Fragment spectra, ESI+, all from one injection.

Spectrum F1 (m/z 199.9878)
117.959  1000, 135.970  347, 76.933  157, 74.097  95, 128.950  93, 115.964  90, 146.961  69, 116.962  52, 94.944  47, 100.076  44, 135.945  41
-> Likely inorganic or metal-containing ion. tR 6.7 min.

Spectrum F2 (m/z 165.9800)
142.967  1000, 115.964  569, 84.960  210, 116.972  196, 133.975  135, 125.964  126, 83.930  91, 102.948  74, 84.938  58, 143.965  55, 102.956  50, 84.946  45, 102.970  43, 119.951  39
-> Likely inorganic or metal-containing ion. tR 6.7 min.

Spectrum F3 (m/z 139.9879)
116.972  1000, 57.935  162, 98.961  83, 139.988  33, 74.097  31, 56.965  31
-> Likely inorganic or metal-containing ion. This scan alone may not settle the call. tR 6.7 min.

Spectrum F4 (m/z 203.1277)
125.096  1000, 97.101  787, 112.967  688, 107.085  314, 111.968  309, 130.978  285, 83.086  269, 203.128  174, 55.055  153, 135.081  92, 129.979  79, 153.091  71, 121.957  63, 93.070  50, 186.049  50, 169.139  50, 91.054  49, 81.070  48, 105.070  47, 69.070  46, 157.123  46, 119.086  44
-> Tentatively COC(=O)CCCCCCCC(=O)O (C10H18O4, [M+H]+). tR 6.8 min.
Possible structures for C10H18O4 [M+H]+ (probability): COC(=O)CCCCCCCC(=O)O (0.57) | Sebacic acid, O=C(O)CCCCCCCCC(=O)O (0.16) | not listed (0.27)
Fragment ions: 203.128 C10H19O4+ precursor | 157.123 C9H17O2+ | 153.091 C9H13O2+ | 135.081 C9H11O+ | 125.096 C8H13O+ | 119.086 C9H11+ | 107.085 C8H11+ | 105.070 C8H9+ | 97.101 C7H13+ | 93.070 C7H9+ | 91.054 C7H7+ | 83.086 C6H11+ | 81.070 C6H9+ | 69.070 C5H9+ | 55.055 C4H7+

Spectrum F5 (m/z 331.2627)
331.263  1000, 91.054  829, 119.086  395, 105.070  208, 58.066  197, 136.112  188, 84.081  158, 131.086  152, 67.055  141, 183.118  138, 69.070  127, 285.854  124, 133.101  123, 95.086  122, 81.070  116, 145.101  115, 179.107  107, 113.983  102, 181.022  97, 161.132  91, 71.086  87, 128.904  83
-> Small ions: 161.132 C12H17+, 145.101 C11H13+, 133.101 C10H13+, 131.086 C10H11+, 119.086 C9H11+, 105.070 C8H9+, 95.086 C7H11+, 91.054 C7H7+, 84.081 C5H10N+, 81.070 C6H9+, 69.070 C5H9+, 67.055 C5H7+, 58.066 C3H8N+. Commonly read as 91.054 (benzyl or tropylium), 84.081 (lysine or pipecolate immonium), though other structures fit. tR 6.8 min.

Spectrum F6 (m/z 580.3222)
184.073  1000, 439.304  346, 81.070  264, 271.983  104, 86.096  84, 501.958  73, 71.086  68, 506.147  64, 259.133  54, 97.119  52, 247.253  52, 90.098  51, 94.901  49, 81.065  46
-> Tentative composition C27H51NO10P+. This scan alone may not settle the call. tR 6.8 min.
Fragment ions: 439.304 C25H43O6+ | 259.133 C16H19O3+ | 184.073 C5H15NO4P+ | 86.096 C5H12N+ | 81.070 C6H9+ | 71.086 C5H11+

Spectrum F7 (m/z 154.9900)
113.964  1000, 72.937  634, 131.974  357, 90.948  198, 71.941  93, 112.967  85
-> Likely inorganic or metal-containing ion. tR 6.8 min.

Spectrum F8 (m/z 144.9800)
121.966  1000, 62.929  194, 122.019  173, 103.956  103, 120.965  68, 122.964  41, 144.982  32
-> Likely inorganic or metal-containing ion. tR 6.8 min.

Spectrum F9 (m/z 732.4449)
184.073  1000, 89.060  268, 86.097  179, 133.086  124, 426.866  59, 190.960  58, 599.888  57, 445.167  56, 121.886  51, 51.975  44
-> Small ions: 133.086 C6H13O3+, 89.060 C4H9O2+, 86.097 C5H12N+. Commonly read as 89.060 (polyethylene glycol unit), though other structures fit. tR 6.8 min.

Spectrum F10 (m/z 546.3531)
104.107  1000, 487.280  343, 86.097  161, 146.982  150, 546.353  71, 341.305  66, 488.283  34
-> C26H54NNaO7P+; most likely C26H54NO7P as [M+Na]+. No structure assigned. tR 6.9 min.
Fragment ions: 546.353 C26H54NNaO7P+ precursor | 487.280 C23H45NaO7P+ | 341.305 C21H41O3+ | 146.982 C2H5NaO4P+ | 104.107 C5H14NO+ | 86.097 C5H12N+

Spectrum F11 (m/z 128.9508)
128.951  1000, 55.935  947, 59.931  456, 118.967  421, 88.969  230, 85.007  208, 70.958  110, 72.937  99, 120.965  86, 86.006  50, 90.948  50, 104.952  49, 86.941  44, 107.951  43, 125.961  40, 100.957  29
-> Likely inorganic or metal-containing ion. tR 6.9 min.

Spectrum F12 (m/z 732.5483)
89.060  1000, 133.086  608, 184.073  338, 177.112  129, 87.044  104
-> Small ions: 133.086 C6H13O3+, 89.060 C4H9O2+, 87.044 C4H7O2+. Commonly read as 133.086 (polyethylene glycol unit), 89.060 (polyethylene glycol unit), though other structures fit. tR 6.9 min.

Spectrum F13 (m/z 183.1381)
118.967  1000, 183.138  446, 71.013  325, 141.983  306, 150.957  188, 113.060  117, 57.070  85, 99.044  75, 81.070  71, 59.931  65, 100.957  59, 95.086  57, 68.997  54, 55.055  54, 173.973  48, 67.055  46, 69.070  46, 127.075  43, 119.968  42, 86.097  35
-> Tentative composition C11H19O2+. Much of the strong signal is not assigned to this ion. tR 6.9 min.

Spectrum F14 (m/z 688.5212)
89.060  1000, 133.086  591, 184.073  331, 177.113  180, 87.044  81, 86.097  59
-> Small ions: 133.086 C6H13O3+, 89.060 C4H9O2+, 87.044 C4H7O2+, 86.097 C5H12N+. Commonly read as 133.086 (polyethylene glycol unit), 89.060 (polyethylene glycol unit), though other structures fit. tR 6.9 min.

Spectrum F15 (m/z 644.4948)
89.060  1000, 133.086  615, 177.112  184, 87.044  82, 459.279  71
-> C32H70NO11+; most likely C32H66O11 as [M+NH4]+. No structure assigned. Class: Organooxygen compounds. tR 6.9 min.
Possible structures for C32H66O11 [M+NH4]+ (probability): CCCCCCCCCCCCOCCOCCOCCOCCOCCOCCOCCOCCOCCOCCO (0.37) | CC(C)CC(C)CC(CC(C)C)OCCOCCOCCOCCOCCOCCOCCOCCOCCOCCO (0.06) | CCCCCCCCCCC(C)OCCOCCOCCOCCOCCOCCOCCOCCOCCOCCO (in silico) (0.04) | not listed (0.53)
Fragment ions: 459.279 C20H43O11+ | 177.112 C8H17O4+ | 133.086 C6H13O3+ | 89.060 C4H9O2+ | 87.044 C4H7O2+

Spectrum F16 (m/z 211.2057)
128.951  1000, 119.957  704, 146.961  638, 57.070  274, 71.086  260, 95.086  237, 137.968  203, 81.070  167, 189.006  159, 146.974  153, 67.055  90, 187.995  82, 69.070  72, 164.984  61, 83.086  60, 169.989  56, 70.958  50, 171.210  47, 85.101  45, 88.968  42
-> The ion is C14H27O+. Much of the strong signal is not assigned to this ion. tR 6.9 min.

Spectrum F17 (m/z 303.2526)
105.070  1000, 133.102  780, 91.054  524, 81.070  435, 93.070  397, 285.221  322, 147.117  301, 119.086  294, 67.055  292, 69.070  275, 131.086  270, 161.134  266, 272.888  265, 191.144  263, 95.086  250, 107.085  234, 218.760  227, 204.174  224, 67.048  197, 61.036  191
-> Tentative composition C17H35O4+. tR 6.9 min.
Possible structures for C17H34O4 [M+H]+ (probability): CC1CC(O)C(CCCO)C1CCC(O)CCCCCO (0.08) | CC1CC(O)C(CCC(O)CCCCCO)C1CCCO (0.04) | not listed (0.88)
Fragment ions: 147.117 C11H15+ | 133.102 C10H13+ | 131.086 C10H11+ | 119.086 C9H11+ | 107.085 C8H11+ | 105.070 C8H9+ | 95.086 C7H11+ | 93.070 C7H9+ | 91.054 C7H7+ | 81.070 C6H9+ | 69.070 C5H9+ | 67.055 C5H7+

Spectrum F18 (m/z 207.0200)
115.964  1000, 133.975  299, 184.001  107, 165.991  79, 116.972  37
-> Likely inorganic or metal-containing ion. This scan alone may not settle the call. tR 6.9 min.

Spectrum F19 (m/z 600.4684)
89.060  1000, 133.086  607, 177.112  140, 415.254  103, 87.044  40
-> Likely Polidocanol, CCCCCCCCCCCCOCCOCCOCCOCCOCCOCCOCCOCCOCCO or a close isomer (C30H62O10, [M+NH4]+). Class: Organooxygen compounds. tR 6.9 min.
Possible structures for C30H62O10 [M+NH4]+ (probability): Polidocanol, CCCCCCCCCCCCOCCOCCOCCOCCOCCOCCOCCOCCOCCO (0.86) | not listed (0.14)
Fragment ions: 415.254 C18H39O10+ | 177.112 C8H17O4+ | 133.086 C6H13O3+ | 89.060 C4H9O2+ | 87.044 C4H7O2+

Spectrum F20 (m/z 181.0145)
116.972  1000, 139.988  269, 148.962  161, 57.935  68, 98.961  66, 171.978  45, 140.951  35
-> Likely inorganic or metal-containing ion. tR 6.9 min.

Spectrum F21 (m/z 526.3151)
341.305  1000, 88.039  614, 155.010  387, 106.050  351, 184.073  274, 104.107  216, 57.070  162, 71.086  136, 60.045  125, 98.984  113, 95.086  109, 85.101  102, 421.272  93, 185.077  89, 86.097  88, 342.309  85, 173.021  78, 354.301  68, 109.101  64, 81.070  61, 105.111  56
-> Tentatively the lipid LPS 18:0 (C24H48NO9P, [M+H]+). tR 7.0 min.
Fragment ions: 421.272 C21H42O6P+ | 354.301 C21H40NO3+ | 341.305 C21H41O3+ | 184.073 C5H15NO4P+ | 173.021 C3H10O6P+ | 155.010 C3H8O5P+ | 109.101 C8H13+ | 106.050 C3H8NO3+ | 104.107 C5H14NO+ | 98.984 H4O4P+ | 95.086 C7H11+ | 88.039 C3H6NO2+ | 86.097 C5H12N+ | 85.101 C6H13+ | 81.070 C6H9+ | 71.086 C5H11+ | 60.045 C2H6NO+ | 57.070 C4H9+

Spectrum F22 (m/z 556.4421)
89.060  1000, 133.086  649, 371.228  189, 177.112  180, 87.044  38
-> Likely Octaethylene glycol monododecyl ether, CCCCCCCCCCCCOCCOCCOCCOCCOCCOCCOCCOCCO or a close isomer (C28H58O9, [M+NH4]+). tR 7.0 min.
Possible structures for C28H58O9 [M+NH4]+ (probability): Octaethylene glycol monododecyl ether, CCCCCCCCCCCCOCCOCCOCCOCCOCCOCCOCCOCCO (0.74) | not listed (0.26)
Fragment ions: 371.228 C16H35O9+ | 177.112 C8H17O4+ | 133.086 C6H13O3+ | 89.060 C4H9O2+

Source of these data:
Organism or sample type: Mus musculus
Instrument: Q Exactive
Extract: methanol-water (1:1)
Material: adrenal gland
Sex: female
Method: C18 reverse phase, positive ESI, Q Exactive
Study: ABX 3D Mouse Plates 17-21
